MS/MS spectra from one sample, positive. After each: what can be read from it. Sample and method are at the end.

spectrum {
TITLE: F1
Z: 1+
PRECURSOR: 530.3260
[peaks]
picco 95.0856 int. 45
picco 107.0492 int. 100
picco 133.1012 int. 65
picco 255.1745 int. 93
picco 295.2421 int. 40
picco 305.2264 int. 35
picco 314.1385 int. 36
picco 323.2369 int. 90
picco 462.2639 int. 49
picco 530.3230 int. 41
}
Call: C34H44NO4+; most likely C34H43NO4 as [M+H]+. No structure assigned. (p = 0.80). Elutes at 7.8 min.
Assigned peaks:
  95.0856 = C7H11+
  107.0492 = C7H7O+
  133.1012 = C10H13+
  255.1745 = C18H23O+
  295.2421 = C22H31+
  305.2264 = C23H29+
  314.1385 = C18H20NO4+
  323.2369 = C23H31O+
  462.2639 = C29H36NO4+ loss of C5H8
  530.3230 = precursor

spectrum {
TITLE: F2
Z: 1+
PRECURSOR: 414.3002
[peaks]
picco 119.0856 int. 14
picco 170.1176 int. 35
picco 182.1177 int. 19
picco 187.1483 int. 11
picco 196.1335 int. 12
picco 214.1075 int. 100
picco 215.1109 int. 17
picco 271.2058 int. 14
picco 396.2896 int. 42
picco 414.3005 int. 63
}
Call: C26H40NO3+; most likely C26H39NO3 as [M+H]+. No structure assigned. (p = 0.99). Elutes at 7.8 min.
Structure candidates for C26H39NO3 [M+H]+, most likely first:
  CC=C(C)C1C=CC2CC(C)CC(C)C2C1C(O)=C1C(=O)C(C(C)CC)N(C)C1=O, p=0.28
  Trichobotrysin E, CC=C(C)C1C(C)=CC2CCCC(C)C2C1C(O)=C1C(=O)C(C(C)CC)N(C)C1=O, p=0.17
  none of these, p=0.55
Assigned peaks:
  119.0856 = C9H11+
  170.1176 = C9H16NO2+
  182.1177 = C10H16NO2+
  187.1483 = C14H19+
  196.1335 = C11H18NO2+
  271.2058 = C19H27O+
  396.2896 = C26H38NO2+ loss of H2O
  414.3005 = precursor

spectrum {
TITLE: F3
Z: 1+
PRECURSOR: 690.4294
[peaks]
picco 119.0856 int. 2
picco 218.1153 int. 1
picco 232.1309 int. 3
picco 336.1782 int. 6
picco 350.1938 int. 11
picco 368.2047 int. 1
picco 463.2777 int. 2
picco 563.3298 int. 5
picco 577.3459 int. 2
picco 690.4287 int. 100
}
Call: C35H61N3NaO9+; most likely C35H61N3O9 as [M+Na]+. No structure assigned. Likely class: Peptidomimetics. (p = 0.91). Elutes at 7.8 min.
Structure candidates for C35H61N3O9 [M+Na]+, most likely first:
  Enniatin A1, CCC(C)C1C(=O)OC(C(C)C)C(=O)N(C)C(C(C)CC)C(=O)OC(C(C)C)C(=O)N(C)C(C(C)C)C(=O)OC(C(C)C)C(=O)N1C, p=0.33
  CCC(C)C1OC(=O)C(C(C)C)N(C)C(=O)C(C(C)C)OC(=O)C(CC(C)C)N(C)C(=O)C(C(C)C)OC(=O)C(C(C)C)N(C)C1=O, p=0.08
  CCC(C)C1C(=O)OC(C(C)C)C(=O)N(C)C(CC(C)C)C(=O)OC(C(C)C)C(=O)N(C)C(C(C)C)C(=O)OC(C(C)C)C(=O)N1C, p=0.06
  Enniatin E, CCC(C)C1C(=O)OC(C(C)C)C(=O)N(C)C(C(C)C)C(=O)OC(C(C)C)C(=O)N(C)C(CC(C)C)C(=O)OC(C(C)C)C(=O)N1C, p=0.05
  none of these, p=0.48
Assigned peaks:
  119.0856 = C9H11+
  218.1153 = C11H17NNaO2+
  232.1309 = C12H19NNaO2+
  336.1782 = C16H27NNaO5+
  350.1938 = C17H29NNaO5+
  368.2047 = C17H31NNaO6+
  463.2777 = C23H40N2NaO6+
  563.3298 = C28H48N2NaO8+
  577.3459 = C29H50N2NaO8+
  690.4287 = precursor

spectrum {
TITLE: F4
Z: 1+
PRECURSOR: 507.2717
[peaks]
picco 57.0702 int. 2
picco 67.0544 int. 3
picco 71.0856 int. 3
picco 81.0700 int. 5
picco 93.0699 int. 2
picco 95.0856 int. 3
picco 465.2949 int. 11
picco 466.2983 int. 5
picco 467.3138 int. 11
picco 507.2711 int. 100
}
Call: Best ion formula, uncertain: C29H40NaO6+. Another ion of the same compound would help confirm this. (p = 0.84). Elutes at 7.8 min.
Assigned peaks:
  57.0702 = C4H9+
  67.0544 = C5H7+
  71.0856 = C5H11+
  81.0700 = C6H9+
  93.0699 = C7H9+
  95.0856 = C7H11+
  507.2711 = precursor

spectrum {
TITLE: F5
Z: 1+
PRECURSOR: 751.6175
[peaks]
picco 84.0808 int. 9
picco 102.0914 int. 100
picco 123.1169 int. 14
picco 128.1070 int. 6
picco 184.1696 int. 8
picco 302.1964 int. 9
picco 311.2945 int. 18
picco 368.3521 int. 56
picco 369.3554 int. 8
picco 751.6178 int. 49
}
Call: Low-mass fragments fit 128.1070 C7H14NO+, 123.1169 C9H15+, 102.0914 C5H12NO+, 84.0808 C5H10N+. Elutes at 7.8 min.

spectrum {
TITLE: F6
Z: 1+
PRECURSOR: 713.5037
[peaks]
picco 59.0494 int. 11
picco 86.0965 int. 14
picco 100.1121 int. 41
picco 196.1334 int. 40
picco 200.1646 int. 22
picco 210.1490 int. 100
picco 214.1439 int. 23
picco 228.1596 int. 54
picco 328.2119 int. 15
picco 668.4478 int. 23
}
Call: Neutral losses: C2H7N to 668.4478. Low-mass fragments fit 100.1121 C6H14N+, 86.0965 C5H12N+, 59.0494 C3H7O+. Elutes at 7.8 min.

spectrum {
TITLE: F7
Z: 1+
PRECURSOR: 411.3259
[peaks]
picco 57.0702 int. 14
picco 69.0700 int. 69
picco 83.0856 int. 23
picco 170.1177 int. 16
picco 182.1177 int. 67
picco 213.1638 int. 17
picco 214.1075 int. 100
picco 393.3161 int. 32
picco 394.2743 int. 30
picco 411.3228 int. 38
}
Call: Composition C28H43O2+; not identified further. A better scan would help confirm this. (p = 0.92). Elutes at 7.8 min.
Assigned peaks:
  57.0702 = C4H9+
  69.0700 = C5H9+
  83.0856 = C6H11+
  213.1638 = C16H21+
  393.3161 = C28H41O+ loss of H2O
  411.3228 = precursor

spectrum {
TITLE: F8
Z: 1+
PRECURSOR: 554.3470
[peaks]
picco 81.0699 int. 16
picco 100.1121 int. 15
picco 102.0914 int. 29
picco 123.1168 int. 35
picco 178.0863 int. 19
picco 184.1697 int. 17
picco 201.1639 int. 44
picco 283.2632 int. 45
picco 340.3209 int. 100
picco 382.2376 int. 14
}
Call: Best ion formula, uncertain: C33H48NO6+. (p = 0.57). Elutes at 7.8 min.
Assigned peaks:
  81.0699 = C6H9+
  100.1121 = C6H14N+
  102.0914 = C5H12NO+
  123.1168 = C9H15+
  178.0863 = C10H12NO2+
  184.1697 = C11H22NO+
  201.1639 = C15H21+
  283.2632 = C18H35O2+
  340.3209 = C21H42NO2+
  382.2376 = C24H32NO3+

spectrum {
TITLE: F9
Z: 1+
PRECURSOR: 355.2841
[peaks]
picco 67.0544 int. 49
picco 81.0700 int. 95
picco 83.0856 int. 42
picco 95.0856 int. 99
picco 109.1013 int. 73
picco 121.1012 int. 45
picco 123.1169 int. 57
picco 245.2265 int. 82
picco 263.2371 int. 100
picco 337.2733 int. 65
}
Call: C21H39O4+; most likely C21H38O4 as [M+H]+. No structure assigned. (p = 0.96). Elutes at 7.9 min.
Assigned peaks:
  67.0544 = C5H7+
  81.0700 = C6H9+
  83.0856 = C6H11+
  95.0856 = C7H11+
  109.1013 = C8H13+
  123.1169 = C9H15+
  245.2265 = C18H29+
  263.2371 = C18H31O+ loss of C3H8O3
  337.2733 = C21H37O3+ loss of H2O

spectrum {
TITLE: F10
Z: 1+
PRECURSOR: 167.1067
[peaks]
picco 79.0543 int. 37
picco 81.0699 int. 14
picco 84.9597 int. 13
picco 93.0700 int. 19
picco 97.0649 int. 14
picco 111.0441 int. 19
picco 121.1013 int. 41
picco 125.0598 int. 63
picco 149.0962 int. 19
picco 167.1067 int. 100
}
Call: C10H15O2+; most likely C10H14O2 as [M+H]+. No structure assigned. (p = 0.74). Elutes at 7.9 min.
Structure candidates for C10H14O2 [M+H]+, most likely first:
  Perillic acid, C=C(C)C1CC=C(C(=O)O)CC1, p=0.20
  myrtenic acid, CC1(C)C2CC=C(C(=O)O)C1C2, p=0.06
  none of these, p=0.74
Assigned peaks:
  79.0543 = C6H7+ loss of C4H8O2
  81.0699 = C6H9+ loss of C4H6O2
  93.0700 = C7H9+ loss of C3H6O2
  97.0649 = C6H9O+ loss of C4H6O
  111.0441 = C6H7O2+ loss of C4H8
  125.0598 = C7H9O2+ loss of C3H6
  149.0962 = C10H13O+ loss of H2O
  167.1067 = precursor

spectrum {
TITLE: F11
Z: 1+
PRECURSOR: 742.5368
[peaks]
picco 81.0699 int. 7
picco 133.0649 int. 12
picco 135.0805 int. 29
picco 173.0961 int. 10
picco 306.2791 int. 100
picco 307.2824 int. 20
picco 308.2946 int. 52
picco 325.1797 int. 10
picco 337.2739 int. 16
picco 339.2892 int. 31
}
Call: [M+H]+ of C41H76NO8P; a weak lead is LNAPE 18:1/N-18:2, CCCCCC=CCC=CCCCCCCCC(=O)NCCOP(=O)(O)OCC(O)COC(=O)CCCCCCCC=CCCCCCCCC or something close to it. Likely class: Glycerophospholipids. (p = 0.54). Elutes at 7.9 min.
Structure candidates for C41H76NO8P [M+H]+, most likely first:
  LNAPE 18:1/N-18:2, CCCCCC=CCC=CCCCCCCCC(=O)NCCOP(=O)(O)OCC(O)COC(=O)CCCCCCCC=CCCCCCCCC, p=0.54
  none of these, p=0.46
Assigned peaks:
  81.0699 = C6H9+
  133.0649 = C9H9O+
  135.0805 = C9H11O+
  173.0961 = C12H13O+
  306.2791 = C20H36NO+
  308.2946 = C20H38NO+
  325.1797 = C21H25O3+
  337.2739 = C21H37O3+
  339.2892 = C21H39O3+

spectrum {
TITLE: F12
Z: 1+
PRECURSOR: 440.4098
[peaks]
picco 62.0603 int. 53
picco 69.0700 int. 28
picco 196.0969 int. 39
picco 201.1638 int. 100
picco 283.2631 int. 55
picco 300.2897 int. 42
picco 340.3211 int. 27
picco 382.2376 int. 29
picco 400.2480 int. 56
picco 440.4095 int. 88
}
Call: Best ion formula, uncertain: C27H54NO3+. (p = 0.56). Elutes at 7.9 min.
Structure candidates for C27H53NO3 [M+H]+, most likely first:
  CCCCCCCCCCCCCCCC(=O)OCCN1C(C)(C)CC(O)CC1(C)C (in silico), p=0.14
  none of these, p=0.86
Assigned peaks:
  62.0603 = C2H8NO+
  69.0700 = C5H9+
  201.1638 = C15H21+
  283.2631 = C18H35O2+
  300.2897 = C18H38NO2+
  340.3211 = C21H42NO2+
  440.4095 = precursor

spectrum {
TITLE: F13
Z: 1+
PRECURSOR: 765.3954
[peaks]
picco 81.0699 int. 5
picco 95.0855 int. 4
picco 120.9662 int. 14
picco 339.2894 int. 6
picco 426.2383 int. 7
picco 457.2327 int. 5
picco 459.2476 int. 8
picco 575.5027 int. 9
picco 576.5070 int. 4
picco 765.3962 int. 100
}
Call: Low-mass fragments fit 95.0855 C7H11+, 81.0699 C6H9+. Elutes at 7.9 min.

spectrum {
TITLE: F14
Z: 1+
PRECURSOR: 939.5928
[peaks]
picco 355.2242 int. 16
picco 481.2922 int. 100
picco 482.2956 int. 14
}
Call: Best ion formula, uncertain: C56H84NaO10+. Another ion of the same compound would help confirm this. (p = 0.57). Elutes at 7.9 min.
Assigned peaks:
  355.2242 = C21H32NaO3+
  481.2922 = C28H42NaO5+

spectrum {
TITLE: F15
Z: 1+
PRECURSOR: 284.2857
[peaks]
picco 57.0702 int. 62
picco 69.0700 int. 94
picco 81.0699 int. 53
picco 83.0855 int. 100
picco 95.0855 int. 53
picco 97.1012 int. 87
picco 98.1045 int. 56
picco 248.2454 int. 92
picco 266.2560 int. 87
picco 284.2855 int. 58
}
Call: Low-mass fragments fit 83.0855 C6H11+, 81.0699 C6H9+, 69.0700 C5H9+, 57.0702 C4H9+. Elutes at 8.0 min.

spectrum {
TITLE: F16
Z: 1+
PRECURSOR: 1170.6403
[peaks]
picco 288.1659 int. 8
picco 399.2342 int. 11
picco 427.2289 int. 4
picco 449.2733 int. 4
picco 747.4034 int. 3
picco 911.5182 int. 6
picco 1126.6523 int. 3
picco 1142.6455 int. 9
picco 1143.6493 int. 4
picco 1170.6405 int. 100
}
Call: Neutral losses: CO to 1142.6455, CO2 to 1126.6523. Elutes at 8.0 min.

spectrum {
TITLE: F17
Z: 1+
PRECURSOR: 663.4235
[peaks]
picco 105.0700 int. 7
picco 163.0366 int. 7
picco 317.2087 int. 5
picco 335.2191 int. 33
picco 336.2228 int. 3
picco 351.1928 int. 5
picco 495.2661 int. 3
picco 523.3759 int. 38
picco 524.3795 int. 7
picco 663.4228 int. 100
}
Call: Best ion formula, uncertain: C39H60NaO7+. Another ion of the same compound would help confirm this. (p = 0.70). Elutes at 8.0 min.
Assigned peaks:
  105.0700 = C8H9+
  163.0366 = C7H8NaO3+
  317.2087 = C18H30NaO3+
  335.2191 = C18H32NaO4+
  351.1928 = C21H28NaO3+
  523.3759 = C32H52NaO4+
  663.4228 = precursor

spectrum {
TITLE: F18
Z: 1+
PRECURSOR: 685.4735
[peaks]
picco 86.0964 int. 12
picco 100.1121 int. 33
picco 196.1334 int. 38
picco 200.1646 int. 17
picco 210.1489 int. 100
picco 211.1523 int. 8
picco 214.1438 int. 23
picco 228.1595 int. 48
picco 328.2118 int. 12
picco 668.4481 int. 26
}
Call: C35H65N4O9+; most likely C35H61N3O9 as [M+NH4]+. No structure assigned. Likely class: Peptidomimetics. (p = 1.00). Elutes at 8.0 min.
Structure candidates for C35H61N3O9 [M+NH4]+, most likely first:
  Enniatin A1, CCC(C)C1C(=O)OC(C(C)C)C(=O)N(C)C(C(C)CC)C(=O)OC(C(C)C)C(=O)N(C)C(C(C)C)C(=O)OC(C(C)C)C(=O)N1C, p=0.10
  CCC(C)C1C(=O)OC(C(C)C)C(=O)N(C)C(CC(C)C)C(=O)OC(C(C)C)C(=O)N(C)C(C(C)C)C(=O)OC(C(C)C)C(=O)N1C, p=0.03
  none of these, p=0.87
Assigned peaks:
  86.0964 = C5H12N+
  100.1121 = C6H14N+
  196.1334 = C11H18NO2+
  200.1646 = C11H22NO2+
  210.1489 = C12H20NO2+
  214.1438 = C11H20NO3+
  228.1595 = C12H22NO3+
  328.2118 = C17H30NO5+
  668.4481 = C35H62N3O9+ loss of NH3

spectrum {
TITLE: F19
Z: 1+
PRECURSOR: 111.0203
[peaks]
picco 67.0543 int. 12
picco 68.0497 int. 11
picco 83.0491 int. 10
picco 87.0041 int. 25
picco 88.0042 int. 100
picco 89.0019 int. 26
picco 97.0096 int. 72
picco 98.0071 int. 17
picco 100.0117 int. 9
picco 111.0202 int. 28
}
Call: Unknown. Elutes at 8.0 min.

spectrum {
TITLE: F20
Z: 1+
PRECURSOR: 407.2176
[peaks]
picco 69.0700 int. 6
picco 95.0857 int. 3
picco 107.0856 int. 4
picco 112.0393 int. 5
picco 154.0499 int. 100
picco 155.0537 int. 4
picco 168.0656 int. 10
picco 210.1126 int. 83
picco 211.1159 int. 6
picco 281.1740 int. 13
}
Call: Tentative formulas, best first: C21H31N2O6+ 0.61. Assuming C21H31N2O6+: assigned ions: 281.1740 C16H25O4+, 210.1126 C11H16NO3+, 168.0656 C8H10NO3+, 154.0499 C7H8NO3+, 112.0393 C5H6NO2+, 69.0700 C5H9+. Elutes at 8.0 min.

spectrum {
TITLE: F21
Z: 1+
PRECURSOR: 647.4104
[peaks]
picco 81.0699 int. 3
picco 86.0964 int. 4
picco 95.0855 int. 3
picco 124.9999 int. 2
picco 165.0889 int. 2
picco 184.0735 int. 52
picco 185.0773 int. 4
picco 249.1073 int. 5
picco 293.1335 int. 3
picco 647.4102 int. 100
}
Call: Low-mass fragments fit 95.0855 C7H11+, 86.0964 C5H12N+, 81.0699 C6H9+. Elutes at 8.0 min.

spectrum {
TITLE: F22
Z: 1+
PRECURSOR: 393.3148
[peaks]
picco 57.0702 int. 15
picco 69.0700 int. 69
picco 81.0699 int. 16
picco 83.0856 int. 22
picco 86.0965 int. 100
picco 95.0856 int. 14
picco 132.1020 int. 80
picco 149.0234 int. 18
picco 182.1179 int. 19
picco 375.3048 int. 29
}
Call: Neutral losses: H2O to 375.3048. Low-mass fragments fit 132.1020 C6H14NO2+, 95.0856 C7H11+, 86.0965 C5H12N+, 83.0856 C6H11+, 81.0699 C6H9+, 69.0700 C5H9+, 57.0702 C4H9+. Elutes at 8.0 min.

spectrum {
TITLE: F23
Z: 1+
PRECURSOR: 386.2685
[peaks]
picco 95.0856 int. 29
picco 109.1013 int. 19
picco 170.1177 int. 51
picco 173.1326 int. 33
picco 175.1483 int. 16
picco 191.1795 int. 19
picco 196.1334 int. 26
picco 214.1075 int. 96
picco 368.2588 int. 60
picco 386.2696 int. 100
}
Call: C24H36NO3+; most likely C24H35NO3 as [M+H]+. No structure assigned. (p = 0.80). Elutes at 8.0 min.
Assigned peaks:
  95.0856 = C7H11+
  109.1013 = C8H13+
  170.1177 = C9H16NO2+
  173.1326 = C13H17+
  175.1483 = C13H19+
  191.1795 = C14H23+
  196.1334 = C11H18NO2+
  368.2588 = C24H34NO2+ loss of H2O
  386.2696 = precursor

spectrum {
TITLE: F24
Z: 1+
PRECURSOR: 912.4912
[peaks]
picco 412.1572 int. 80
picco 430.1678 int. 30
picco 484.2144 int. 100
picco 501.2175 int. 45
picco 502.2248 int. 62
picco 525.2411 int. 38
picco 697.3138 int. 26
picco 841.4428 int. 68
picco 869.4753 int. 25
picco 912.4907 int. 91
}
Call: No annotation. Elutes at 8.0 min.

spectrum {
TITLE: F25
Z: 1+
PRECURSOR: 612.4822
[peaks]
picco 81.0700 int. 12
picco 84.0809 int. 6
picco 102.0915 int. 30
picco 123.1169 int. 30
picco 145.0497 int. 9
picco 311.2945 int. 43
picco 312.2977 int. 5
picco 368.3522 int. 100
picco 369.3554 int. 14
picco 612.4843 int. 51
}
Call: Best ion formula, uncertain: C35H66NO7+. (p = 0.62). Elutes at 8.1 min.
Structure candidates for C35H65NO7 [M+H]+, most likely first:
  CCCCCCCCCCCCCCCCCC(=O)OCCN1C(C)(C)CC(OC(=O)CCC(=O)OCCO)CC1(C)C (in silico), p=0.20
  none of these, p=0.80
Assigned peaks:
  81.0700 = C6H9+
  84.0809 = C5H10N+
  102.0915 = C5H12NO+
  123.1169 = C9H15+
  145.0497 = C6H9O4+
  311.2945 = C20H39O2+
  368.3522 = C23H46NO2+
  612.4843 = precursor

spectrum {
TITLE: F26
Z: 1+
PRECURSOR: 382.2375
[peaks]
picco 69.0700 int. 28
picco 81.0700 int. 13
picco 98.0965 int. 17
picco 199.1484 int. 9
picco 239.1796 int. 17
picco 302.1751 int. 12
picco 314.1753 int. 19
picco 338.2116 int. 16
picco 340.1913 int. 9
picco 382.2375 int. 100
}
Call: [M+H-H2O]+ of C24H33NO4; a weak lead is Altersetin, CC=CC=CC1C=CC2CC(C)CCC2C1(C)C(O)=C1C(=O)NC(C(C)O)C1=O or something close to it. (p = 0.51). Elutes at 8.1 min.
Structure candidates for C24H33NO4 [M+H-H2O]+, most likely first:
  Altersetin, CC=CC=CC1C=CC2CC(C)CCC2C1(C)C(O)=C1C(=O)NC(C(C)O)C1=O, p=0.13
  none of these, p=0.87
Assigned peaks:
  69.0700 = C5H9+
  81.0700 = C6H9+
  98.0965 = C6H12N+
  199.1484 = C15H19+
  239.1796 = C18H23+
  302.1751 = C18H24NO3+ loss of C6H8
  314.1753 = C19H24NO3+ loss of C5H8
  338.2116 = C22H28NO2+ loss of C2H4O
  340.1913 = C21H26NO3+ loss of C3H6
  382.2375 = precursor

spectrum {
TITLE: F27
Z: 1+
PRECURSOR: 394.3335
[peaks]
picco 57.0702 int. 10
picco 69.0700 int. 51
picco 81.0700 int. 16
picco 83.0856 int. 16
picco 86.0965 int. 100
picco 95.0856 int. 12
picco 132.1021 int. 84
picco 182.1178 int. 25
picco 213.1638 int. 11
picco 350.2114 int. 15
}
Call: C24H44NO3+; most likely C24H43NO3 as [M+H]+. No structure assigned. Likely class: Carboxylic acids and derivatives. (p = 0.95). Elutes at 8.1 min.
Assigned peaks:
  57.0702 = C4H9+
  69.0700 = C5H9+
  81.0700 = C6H9+
  83.0856 = C6H11+
  86.0965 = C5H12N+
  95.0856 = C7H11+
  132.1021 = C6H14NO2+
  182.1178 = C10H16NO2+
  213.1638 = C16H21+

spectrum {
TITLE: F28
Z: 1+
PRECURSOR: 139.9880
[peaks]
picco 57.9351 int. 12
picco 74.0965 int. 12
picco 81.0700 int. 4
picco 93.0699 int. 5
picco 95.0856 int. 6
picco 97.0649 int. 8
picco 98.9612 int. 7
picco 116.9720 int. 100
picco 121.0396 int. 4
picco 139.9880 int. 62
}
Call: Reads as inorganic or metal-containing ion. A better scan would help confirm this. (p = 0.78). Elutes at 8.1 min.

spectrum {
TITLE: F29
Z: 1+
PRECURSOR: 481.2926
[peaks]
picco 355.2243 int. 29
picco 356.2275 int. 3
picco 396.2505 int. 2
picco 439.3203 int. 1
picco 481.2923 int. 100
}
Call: C28H42NaO5+; most likely C28H42O5 as [M+Na]+. No structure assigned. Likely class: Prenol lipids. (p = 0.84). Elutes at 8.1 min.
Structure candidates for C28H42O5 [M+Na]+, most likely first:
  Chaxine B, CC(C)C(C)C=CC(C)C1CCC2C(=CC(=O)OC3(C)CCC(O)CC3=O)C(=O)CCC21C, p=0.30
  CC(C)C(C)C=CC(C)C1CCC2C(=CC(=O)OC3CCC(C)(O)C(=O)C3)C(=O)CCC21C, p=0.05
  none of these, p=0.65
Assigned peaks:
  355.2243 = C21H32NaO3+
  481.2923 = precursor

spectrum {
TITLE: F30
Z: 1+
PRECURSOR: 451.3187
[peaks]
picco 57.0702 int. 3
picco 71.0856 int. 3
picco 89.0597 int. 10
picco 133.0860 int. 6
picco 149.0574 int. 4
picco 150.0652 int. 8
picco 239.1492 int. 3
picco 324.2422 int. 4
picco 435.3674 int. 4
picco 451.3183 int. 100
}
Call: C28H44NaO3+; most likely C28H44O3 as [M+Na]+. No structure assigned. (p = 0.79). Elutes at 8.1 min.
Assigned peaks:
  57.0702 = C4H9+
  71.0856 = C5H11+
  149.0574 = C7H10NaO2+
  324.2422 = C21H33NaO+•
  451.3183 = precursor

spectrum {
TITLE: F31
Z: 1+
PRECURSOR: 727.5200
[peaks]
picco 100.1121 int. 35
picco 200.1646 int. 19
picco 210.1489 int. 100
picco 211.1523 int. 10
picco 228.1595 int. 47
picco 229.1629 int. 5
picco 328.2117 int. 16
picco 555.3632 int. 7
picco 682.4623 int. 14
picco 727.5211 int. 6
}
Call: Best ion formula, uncertain: C38H71N4O9+. (p = 0.59). Elutes at 8.1 min.
Assigned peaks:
  100.1121 = C6H14N+
  200.1646 = C11H22NO2+
  210.1489 = C12H20NO2+
  228.1595 = C12H22NO3+
  328.2117 = C17H30NO5+
  555.3632 = C29H51N2O8+
  682.4623 = C36H64N3O9+ loss of C2H7N
  727.5211 = precursor

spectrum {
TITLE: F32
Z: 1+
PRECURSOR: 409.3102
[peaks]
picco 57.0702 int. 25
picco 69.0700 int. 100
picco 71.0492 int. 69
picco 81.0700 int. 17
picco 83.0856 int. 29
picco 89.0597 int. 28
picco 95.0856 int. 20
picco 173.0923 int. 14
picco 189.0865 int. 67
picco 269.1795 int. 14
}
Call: Best ion formula, uncertain: C28H41O2+. (p = 0.56). Elutes at 8.1 min.
Assigned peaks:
  57.0702 = C4H9+
  69.0700 = C5H9+
  71.0492 = C4H7O+
  81.0700 = C6H9+
  83.0856 = C6H11+
  95.0856 = C7H11+

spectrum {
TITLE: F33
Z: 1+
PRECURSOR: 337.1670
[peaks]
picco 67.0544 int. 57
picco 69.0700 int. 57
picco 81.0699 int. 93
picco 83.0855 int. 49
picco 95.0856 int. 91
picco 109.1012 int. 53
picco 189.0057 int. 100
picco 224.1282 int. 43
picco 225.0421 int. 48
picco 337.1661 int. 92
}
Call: Reads as metal adduct ion. (p = 0.54). Elutes at 8.1 min.

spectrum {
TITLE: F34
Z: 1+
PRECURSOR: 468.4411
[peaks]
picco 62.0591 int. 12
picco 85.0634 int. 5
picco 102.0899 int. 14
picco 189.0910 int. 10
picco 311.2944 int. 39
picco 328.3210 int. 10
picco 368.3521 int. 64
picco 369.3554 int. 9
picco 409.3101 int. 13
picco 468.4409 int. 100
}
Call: C29H58NO3+; most likely C29H57NO3 as [M+H]+. No structure assigned. A better scan would help confirm this. (p = 0.88). Elutes at 8.1 min.
Structure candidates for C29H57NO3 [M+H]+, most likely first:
  CCCCCCCCCCCCCCCCCC(=O)OCCN1C(C)(C)CC(O)CC1(C)C, p=0.40
  none of these, p=0.60
Assigned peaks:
  62.0591 = C2H8NO+
  311.2944 = C20H39O2+
  328.3210 = C20H42NO2+
  368.3521 = C23H46NO2+
  468.4409 = precursor

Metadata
Organism: Alternaria
Acquired on: Q Exactive
Preparation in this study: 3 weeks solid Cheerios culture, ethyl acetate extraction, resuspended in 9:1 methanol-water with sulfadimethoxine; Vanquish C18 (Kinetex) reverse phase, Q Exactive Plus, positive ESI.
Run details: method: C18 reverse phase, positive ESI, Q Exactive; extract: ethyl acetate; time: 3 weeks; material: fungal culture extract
Title: Chemical and Genetic Fungal Diversity
Repository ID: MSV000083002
